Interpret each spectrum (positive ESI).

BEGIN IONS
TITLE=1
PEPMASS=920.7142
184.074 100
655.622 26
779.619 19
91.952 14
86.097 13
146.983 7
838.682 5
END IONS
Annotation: C54H99NO8P+; most likely C54H98NO8P as [M+H]+. No structure assigned. Class: Glycerophospholipids. A better scan would help confirm this. Eluted at 16.8 min. Energy setting: 27.5.
Peak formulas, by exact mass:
838.682 C53H93NO4P+ (CH6O4 lost)
184.074 C5H15NO4P+
86.097 C5H12N+

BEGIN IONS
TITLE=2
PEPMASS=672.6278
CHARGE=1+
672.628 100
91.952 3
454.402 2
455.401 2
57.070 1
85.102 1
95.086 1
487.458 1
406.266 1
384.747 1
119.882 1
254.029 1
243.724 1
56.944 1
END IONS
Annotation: Ion formula C42H83NNaO3+; adduct and structure open. Another ion of the same compound would help confirm this. Eluted at 17.0 min. Energy setting: 27.5.

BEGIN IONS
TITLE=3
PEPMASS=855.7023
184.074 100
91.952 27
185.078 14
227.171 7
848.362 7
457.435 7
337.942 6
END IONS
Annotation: Likely the lipid PC O-42:3 (C50H96NO7P, [M+H]+). The selected precursor is its M+1 isotope peak. Eluted at 16.9 min. Energy setting: 27.5.

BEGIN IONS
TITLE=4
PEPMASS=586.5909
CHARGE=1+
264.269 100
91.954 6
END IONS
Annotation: Tentatively the lipid Cer 40:1;O2 (C40H79NO3, [M+H-2H2O]+). Eluted at 16.8 min. Energy setting: 27.5.
Peak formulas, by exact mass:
264.269 C18H34N+

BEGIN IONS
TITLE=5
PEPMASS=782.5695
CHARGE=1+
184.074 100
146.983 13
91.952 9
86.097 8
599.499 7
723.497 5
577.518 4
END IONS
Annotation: Ion formula probably C42H82NNaO8P+. Eluted at 16.9 min. Energy setting: 27.5.
Peak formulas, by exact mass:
723.497 C39H73NaO8P+ (C3H9N lost)
146.983 C2H5NaO4P+
86.097 C5H12N+

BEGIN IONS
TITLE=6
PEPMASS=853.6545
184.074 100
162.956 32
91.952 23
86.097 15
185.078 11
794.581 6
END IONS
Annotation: Likely the lipid SM 42:1;O2 (C47H95N2O6P, [M+K]+). Another ion of the same compound would help confirm this. Eluted at 16.8 min. Energy setting: 27.5.
Peak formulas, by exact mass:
794.581 C44H86KNO6P+ (C3H9N lost)
162.956 C2H5KO4P+
86.097 C5H12N+

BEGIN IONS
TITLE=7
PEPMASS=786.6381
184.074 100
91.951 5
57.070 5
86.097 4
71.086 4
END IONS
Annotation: C45H89NO7P+; most likely C45H88NO7P as [M+H]+. No structure assigned. The spectrum may be mixed. Eluted at 17.0 min. Energy setting: 27.5.
Peak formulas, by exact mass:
184.074 C5H15NO4P+
86.097 C5H12N+
71.086 C5H11+
57.070 C4H9+

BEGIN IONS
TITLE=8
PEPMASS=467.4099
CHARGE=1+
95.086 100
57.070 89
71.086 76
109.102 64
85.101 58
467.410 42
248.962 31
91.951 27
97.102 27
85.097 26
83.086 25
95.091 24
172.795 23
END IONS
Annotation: Ion formula probably C29H55O4+. Class: Glycerolipids. Eluted at 17.0 min. Energy setting: 27.5.
Peak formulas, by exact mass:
467.410 precursor
109.102 C8H13+
97.102 C7H13+
95.086 C7H11+
85.101 C6H13+
83.086 C6H11+
71.086 C5H11+
57.070 C4H9+

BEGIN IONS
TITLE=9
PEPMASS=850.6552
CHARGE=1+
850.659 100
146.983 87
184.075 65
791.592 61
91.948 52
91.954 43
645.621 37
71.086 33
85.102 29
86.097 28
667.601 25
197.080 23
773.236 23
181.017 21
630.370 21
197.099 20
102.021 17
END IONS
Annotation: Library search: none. No formula scored well. Low-mass fragments fit 86.097 C5H12N+, 85.102 C6H13+, 71.086 C5H11+. Eluted at 16.9 min. Energy setting: 27.5.

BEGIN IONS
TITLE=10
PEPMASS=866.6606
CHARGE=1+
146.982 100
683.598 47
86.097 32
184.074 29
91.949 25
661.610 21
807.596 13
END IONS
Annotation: Likely the lipid PC 40:1 (C48H94NO8P, [M+Na]+). A better scan would help confirm this. Eluted at 16.9 min. Energy setting: 27.5.
Peak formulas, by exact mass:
807.596 C45H85NaO8P+ (C3H9N lost)
146.982 C2H5NaO4P+
86.097 C5H12N+

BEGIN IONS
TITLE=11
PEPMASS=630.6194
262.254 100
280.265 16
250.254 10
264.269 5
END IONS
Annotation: Tentatively the lipid Cer 42:2;O2 (C42H81NO3, [M+H-H2O]+). Eluted at 17.0 min. Energy setting: 27.5.
Peak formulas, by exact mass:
280.265 C18H34NO+
264.269 C18H34N+
262.254 C18H32N+
250.254 C17H32N+

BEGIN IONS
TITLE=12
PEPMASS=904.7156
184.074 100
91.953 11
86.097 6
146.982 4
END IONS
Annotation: C54H99NO7P+; most likely C54H98NO7P as [M+H]+. No structure assigned. Class: Glycerophospholipids. Eluted at 16.9 min. Energy setting: 27.5.
Peak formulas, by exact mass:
184.074 C5H15NO4P+
86.097 C5H12N+

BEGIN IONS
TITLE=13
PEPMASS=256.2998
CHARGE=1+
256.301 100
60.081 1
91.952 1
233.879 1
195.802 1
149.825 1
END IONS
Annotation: Ion formula probably C17H38N+. Eluted at 17.0 min. Energy setting: 27.5.

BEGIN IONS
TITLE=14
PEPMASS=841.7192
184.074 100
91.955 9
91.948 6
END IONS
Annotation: C49H98N2O6P+; most likely C49H97N2O6P as [M+H]+. No structure assigned. Eluted at 17.0 min. Energy setting: 27.5.
Peak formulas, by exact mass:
184.074 C5H15NO4P+

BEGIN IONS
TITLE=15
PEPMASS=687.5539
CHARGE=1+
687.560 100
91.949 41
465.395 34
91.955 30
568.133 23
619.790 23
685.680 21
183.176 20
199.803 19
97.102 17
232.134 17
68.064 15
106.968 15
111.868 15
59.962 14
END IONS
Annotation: Ion formula probably C41H76NaO6+. Another ion of the same compound would help confirm this. Some main peaks are unassigned, so the spectrum may be mixed. Eluted at 17.0 min. Energy setting: 27.5.

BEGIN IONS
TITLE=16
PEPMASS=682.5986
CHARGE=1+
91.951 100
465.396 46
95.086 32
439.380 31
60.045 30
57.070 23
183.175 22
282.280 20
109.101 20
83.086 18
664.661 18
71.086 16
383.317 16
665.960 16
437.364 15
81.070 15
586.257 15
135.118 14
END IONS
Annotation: Ion formula C41H80NO6+; adduct and structure open. Class: Glycerolipids. Eluted at 16.9 min. Energy setting: 27.5.
Peak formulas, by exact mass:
465.396 C29H53O4+
439.380 C27H51O4+
437.364 C27H49O4+
383.317 C23H43O4+
282.280 C18H36NO+
183.175 C12H23O+
135.118 C10H15+
109.101 C8H13+
95.086 C7H11+
83.086 C6H11+
81.070 C6H9+
71.086 C5H11+
57.070 C4H9+

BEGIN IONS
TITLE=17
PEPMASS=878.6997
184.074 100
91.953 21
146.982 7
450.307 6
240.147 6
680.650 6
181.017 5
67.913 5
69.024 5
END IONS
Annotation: C52H97NO7P+; most likely C52H96NO7P as [M+H]+. No structure assigned. Eluted at 17.0 min. Energy setting: 27.5.
Peak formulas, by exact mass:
184.074 C5H15NO4P+

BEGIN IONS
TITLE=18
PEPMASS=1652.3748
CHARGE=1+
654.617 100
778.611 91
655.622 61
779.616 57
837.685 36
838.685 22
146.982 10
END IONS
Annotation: Ion formula C94H190N4NaO12P2+; adduct and structure open. Another ion of the same compound would help confirm this. Some main peaks are unassigned, so the spectrum may be mixed. Eluted at 16.8 min. Energy setting: 27.5.

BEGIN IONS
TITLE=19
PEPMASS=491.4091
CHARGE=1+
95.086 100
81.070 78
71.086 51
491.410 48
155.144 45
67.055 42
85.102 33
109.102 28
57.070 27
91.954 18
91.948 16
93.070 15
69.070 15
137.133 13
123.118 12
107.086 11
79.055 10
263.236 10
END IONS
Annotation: C31H55O4+; most likely C31H56O5 as [M+H-H2O]+. No structure assigned. Class: Glycerolipids. Eluted at 16.7 min. Energy setting: 27.5.
Peak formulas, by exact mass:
491.410 precursor
263.236 C18H31O+
155.144 C10H19O+
137.133 C10H17+
123.118 C9H15+
109.102 C8H13+
107.086 C8H11+
95.086 C7H11+
93.070 C7H9+
85.102 C6H13+
81.070 C6H9+
79.055 C6H7+
71.086 C5H11+
69.070 C5H9+
67.055 C5H7+
57.070 C4H9+

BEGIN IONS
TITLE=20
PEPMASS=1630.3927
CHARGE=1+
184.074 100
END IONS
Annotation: Likely the lipid SM 42:1;O2 (C47H95N2O6P, [2M+H]+). Another ion of the same compound would help confirm this. Eluted at 16.8 min. Energy setting: 27.5.

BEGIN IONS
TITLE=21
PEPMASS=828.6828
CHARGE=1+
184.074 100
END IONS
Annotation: C48H95NO7P+; most likely C48H94NO7P as [M+H]+. No structure assigned. Class: Glycerophospholipids. Eluted at 16.8 min. Energy setting: 27.5.
Peak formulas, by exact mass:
184.074 C5H15NO4P+

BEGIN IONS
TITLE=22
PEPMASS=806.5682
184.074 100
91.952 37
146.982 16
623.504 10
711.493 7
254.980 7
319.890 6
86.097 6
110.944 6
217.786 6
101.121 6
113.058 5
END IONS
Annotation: C46H81NO8P+; most likely C46H80NO8P as [M+H]+. No structure assigned. Class: Glycerophospholipids. Eluted at 16.9 min. Energy setting: 27.5.
Peak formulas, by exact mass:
711.493 C40H72O8P+ (C6H9N lost)
184.074 C5H15NO4P+
86.097 C5H12N+

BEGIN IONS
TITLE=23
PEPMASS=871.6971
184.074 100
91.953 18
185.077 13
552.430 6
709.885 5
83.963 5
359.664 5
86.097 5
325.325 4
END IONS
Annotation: [M+H]+ of PC 42:2, C50H96NO8P. The selected precursor is its M+1 isotope peak. Eluted at 16.9 min. Energy setting: 27.5.

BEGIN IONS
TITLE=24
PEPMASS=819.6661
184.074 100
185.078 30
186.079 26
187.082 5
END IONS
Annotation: [M+H]+ of PC 38:0, C46H92NO8P. The selected precursor is its M+1 isotope peak. The spectrum may be mixed. Eluted at 16.8 min. Energy setting: 27.5.

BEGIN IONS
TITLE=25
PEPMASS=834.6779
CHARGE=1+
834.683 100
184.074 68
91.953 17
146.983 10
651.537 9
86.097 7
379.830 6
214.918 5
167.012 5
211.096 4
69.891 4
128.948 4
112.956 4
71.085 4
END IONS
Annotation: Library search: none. No formula scored well. Low-mass fragments fit 86.097 C5H12N+, 71.085 C5H11+. Eluted at 16.8 min. Energy setting: 27.5.

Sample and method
Organism: Mus musculus
Mass spectrometer: Thermo Q Exactive Orbitrap
Study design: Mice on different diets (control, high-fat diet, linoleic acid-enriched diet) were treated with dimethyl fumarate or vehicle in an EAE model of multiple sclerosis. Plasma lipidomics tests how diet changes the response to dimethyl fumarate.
Treatment: dimethyl fumarate
Material: blood plasma
Medium: linoleic acid-enriched diet
Run details: chromatography: Reversed phase; Thermo Acclaim C30 (150 x 2.1mm,3um); diet: LA
Study: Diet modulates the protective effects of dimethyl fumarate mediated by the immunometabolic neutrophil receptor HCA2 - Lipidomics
